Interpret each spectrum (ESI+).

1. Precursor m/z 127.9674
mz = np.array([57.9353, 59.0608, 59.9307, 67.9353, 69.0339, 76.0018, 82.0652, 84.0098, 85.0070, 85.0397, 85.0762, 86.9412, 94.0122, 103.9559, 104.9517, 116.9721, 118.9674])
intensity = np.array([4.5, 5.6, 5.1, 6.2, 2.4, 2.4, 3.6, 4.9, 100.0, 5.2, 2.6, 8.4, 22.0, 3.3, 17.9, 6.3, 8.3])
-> Unknown. Elutes at 11.9 min.

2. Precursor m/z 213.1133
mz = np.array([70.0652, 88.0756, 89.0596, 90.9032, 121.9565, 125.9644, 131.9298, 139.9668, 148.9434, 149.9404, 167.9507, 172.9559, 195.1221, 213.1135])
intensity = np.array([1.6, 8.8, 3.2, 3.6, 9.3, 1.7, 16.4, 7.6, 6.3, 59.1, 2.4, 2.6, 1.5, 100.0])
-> Reads as inorganic or metal-containing ion. (p = 0.80). Elutes at 11.8 min.

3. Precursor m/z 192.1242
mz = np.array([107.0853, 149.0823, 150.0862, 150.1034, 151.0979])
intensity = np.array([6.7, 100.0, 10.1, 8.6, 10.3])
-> C9H14N5+; most likely C9H13N5 as [M+H]+. No structure assigned. (p = 0.88). Elutes at 11.1 min.
Assigned peaks: 149.0823 = C7H9N4+ | 150.1034 = C8H12N3+ | 151.0979 = C7H11N4+

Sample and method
Species: Homo sapiens
MS platform: Q Exactive
Preparation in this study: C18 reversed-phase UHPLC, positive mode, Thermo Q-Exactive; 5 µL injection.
Time: 16:00
Method: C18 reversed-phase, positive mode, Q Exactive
Title: SEED - - part 1 Jan 2018
